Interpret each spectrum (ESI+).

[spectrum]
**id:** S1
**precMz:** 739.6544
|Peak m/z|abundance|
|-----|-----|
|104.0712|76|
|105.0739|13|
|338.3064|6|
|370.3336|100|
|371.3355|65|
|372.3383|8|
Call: Tentative composition C44H87N2O6+. Another ion of the same compound would help confirm this. Confidence 0.81. Observed at 1003 s.
Annotated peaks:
  370.3336 C25H42N2+•
  104.0712 C4H10NO2+

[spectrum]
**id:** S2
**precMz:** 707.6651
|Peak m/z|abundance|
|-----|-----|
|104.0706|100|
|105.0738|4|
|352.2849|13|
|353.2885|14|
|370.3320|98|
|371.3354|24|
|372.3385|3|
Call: Low-mass fragments fit 104.0706 C4H10NO2+. Ranked ion formulas (unconfirmed): C44H87N2O4+ 0.22. Observed at 1011 s.

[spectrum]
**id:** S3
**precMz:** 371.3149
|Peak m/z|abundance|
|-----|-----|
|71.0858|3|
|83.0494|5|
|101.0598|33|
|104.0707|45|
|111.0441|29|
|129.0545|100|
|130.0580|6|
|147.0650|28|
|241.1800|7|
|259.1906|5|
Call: [M+H]+ of C22H42O4; best candidate, uncertain: Di(2-ethylhexyl) adipate, CCCCC(CC)COC(=O)CCCCC(=O)OCC(CC)CCCC. Confidence 0.70. Observed at 1017 s.
Annotated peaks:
  259.1906 C14H27O4+
  241.1800 C14H25O3+
  147.0650 C6H11O4+
  129.0545 C6H9O3+
  111.0441 C6H7O2+
  101.0598 C5H9O2+
  83.0494 C5H7O+
Structure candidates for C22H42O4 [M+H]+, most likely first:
  Di(2-ethylhexyl) adipate, CCCCC(CC)COC(=O)CCCCC(=O)OCC(CC)CCCC 0.70
  bis(2,2,4-trimethylpentyl) hexanedioate, CC(C)CC(C)(C)COC(=O)CCCCC(=O)OCC(C)(C)CC(C)C 0.05
  Dioctyl adipate, CCCCCCCCOC(=O)CCCCC(=O)OCCCCCCCC 0.04
  something else 0.21

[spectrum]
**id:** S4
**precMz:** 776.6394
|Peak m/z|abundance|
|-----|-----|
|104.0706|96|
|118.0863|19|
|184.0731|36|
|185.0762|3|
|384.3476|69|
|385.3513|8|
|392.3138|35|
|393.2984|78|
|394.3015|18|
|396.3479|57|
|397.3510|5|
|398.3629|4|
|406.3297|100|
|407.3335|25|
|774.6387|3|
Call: Low-mass fragments fit 118.0863 C5H12NO2+, 104.0706 C4H10NO2+. Observed at 1021 s.

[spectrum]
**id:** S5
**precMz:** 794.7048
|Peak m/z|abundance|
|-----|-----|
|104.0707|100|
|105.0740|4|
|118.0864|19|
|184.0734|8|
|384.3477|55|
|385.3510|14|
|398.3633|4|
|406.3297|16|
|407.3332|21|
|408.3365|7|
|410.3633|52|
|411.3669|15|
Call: Low-mass fragments fit 118.0864 C5H12NO2+, 104.0707 C4H10NO2+. Observed at 1034 s.

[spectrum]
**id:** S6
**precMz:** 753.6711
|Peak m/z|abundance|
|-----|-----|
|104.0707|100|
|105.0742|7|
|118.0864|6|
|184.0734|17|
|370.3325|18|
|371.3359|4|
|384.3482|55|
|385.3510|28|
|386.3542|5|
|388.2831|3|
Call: Low-mass fragments fit 118.0864 C5H12NO2+, 104.0707 C4H10NO2+. Observed at 1037 s.

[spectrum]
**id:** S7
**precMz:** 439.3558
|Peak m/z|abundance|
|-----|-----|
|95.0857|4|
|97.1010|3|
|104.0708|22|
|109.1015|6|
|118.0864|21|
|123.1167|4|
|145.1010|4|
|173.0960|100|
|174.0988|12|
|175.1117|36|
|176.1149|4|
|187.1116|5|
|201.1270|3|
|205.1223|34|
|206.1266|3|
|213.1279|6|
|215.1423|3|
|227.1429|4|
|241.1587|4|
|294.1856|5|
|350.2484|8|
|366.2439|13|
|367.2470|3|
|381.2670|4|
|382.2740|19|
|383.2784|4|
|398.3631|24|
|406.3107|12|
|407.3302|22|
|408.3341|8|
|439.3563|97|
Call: Ion C30H47O2+, likely [M+H]+ of C30H46O2; structure open. Confidence 0.82. Observed at 1039 s.
Annotated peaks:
  439.3563 C30H47O2+ precursor
  407.3302 C29H43O+
  241.1587 C17H21O+
  205.1223 C13H17O2+
  187.1116 C13H15O+
  175.1117 C12H15O+
  173.0960 C12H13O+
  145.1010 C11H13+
  109.1015 C8H13+
  95.0857 C7H11+

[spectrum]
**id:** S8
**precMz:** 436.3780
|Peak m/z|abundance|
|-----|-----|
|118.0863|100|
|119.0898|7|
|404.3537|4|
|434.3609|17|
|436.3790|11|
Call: Ion C27H50NO3+, likely [M+H]+ of C27H49NO3; structure open. Confidence 0.78. Observed at 1048 s.
Annotated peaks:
  436.3790 C27H50NO3+ precursor
  118.0863 C5H12NO2+

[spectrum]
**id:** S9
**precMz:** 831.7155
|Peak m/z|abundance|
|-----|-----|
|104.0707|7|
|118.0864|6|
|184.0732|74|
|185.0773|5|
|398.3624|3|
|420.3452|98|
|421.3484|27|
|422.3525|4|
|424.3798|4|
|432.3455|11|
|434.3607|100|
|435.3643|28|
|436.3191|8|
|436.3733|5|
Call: Low-mass fragments fit 118.0864 C5H12NO2+, 104.0707 C4H10NO2+. Observed at 1067 s.

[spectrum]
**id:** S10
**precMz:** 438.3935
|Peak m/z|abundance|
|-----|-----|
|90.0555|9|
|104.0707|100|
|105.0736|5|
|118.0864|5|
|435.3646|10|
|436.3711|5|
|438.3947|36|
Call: Likely the lipid FA 22:1 amide of valine (C27H51NO3, [M+H]+). Confidence 0.82. Observed at 1070 s.
Annotated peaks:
  438.3947 C27H52NO3+ precursor
  118.0864 C5H12NO2+
  104.0707 C4H10NO2+
  90.0555 C3H8NO2+

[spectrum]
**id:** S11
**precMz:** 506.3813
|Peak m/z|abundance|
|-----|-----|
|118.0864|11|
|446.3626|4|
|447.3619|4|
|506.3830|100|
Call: Tentative composition C28H53NNaO5+. Another ion of the same compound would help confirm this. Confidence 0.59. Observed at 1071 s.
Annotated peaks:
  506.3830 C28H53NNaO5+ precursor
  446.3626 C28H48NO3+
  118.0864 C5H12NO2+

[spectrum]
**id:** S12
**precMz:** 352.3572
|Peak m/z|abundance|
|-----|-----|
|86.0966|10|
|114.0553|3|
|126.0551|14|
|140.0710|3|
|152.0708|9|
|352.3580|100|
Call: Low-mass fragments fit 152.0708 C8H10NO2+, 140.0710 C7H10NO2+, 126.0551 C6H8NO2+, 114.0553 C5H8NO2+, 86.0966 C5H12N+. Often a marker: 86.0966 (leucine or isoleucine immonium); isomers are possible. Observed at 1084 s.

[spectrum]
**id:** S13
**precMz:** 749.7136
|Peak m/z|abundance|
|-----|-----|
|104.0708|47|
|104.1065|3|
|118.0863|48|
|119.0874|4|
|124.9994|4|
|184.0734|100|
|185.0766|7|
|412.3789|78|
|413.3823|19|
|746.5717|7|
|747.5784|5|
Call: Low-mass fragments fit 118.0863 C5H12NO2+, 104.0708 C4H10NO2+. Ranked ion formulas (unconfirmed): C47H93N2O4+ 0.10. Observed at 1088 s.

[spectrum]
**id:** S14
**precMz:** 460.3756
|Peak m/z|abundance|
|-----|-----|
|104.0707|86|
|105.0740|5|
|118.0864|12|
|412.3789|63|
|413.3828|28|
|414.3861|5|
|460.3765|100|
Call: Low-mass fragments fit 118.0864 C5H12NO2+, 104.0707 C4H10NO2+. Observed at 1090 s.

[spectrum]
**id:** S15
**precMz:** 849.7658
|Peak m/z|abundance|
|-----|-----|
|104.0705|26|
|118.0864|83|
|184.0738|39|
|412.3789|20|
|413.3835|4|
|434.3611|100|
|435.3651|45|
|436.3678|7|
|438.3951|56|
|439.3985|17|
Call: Low-mass fragments fit 118.0864 C5H12NO2+, 104.0705 C4H10NO2+. Observed at 1091 s.

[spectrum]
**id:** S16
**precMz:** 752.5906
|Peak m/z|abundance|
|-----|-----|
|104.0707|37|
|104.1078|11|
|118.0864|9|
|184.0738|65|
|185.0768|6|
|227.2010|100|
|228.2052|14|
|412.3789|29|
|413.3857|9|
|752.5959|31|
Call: Low-mass fragments fit 118.0864 C5H12NO2+, 104.0707 C4H10NO2+. Observed at 1095 s.

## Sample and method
Species: Melophlus (sponge)
Study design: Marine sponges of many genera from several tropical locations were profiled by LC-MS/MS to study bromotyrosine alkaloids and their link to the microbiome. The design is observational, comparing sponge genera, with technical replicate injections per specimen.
Setting: Guam
Method: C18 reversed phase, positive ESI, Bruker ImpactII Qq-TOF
Material: frozen sponge tissue
Extract: dichloromethane-methanol (1:1)
Project: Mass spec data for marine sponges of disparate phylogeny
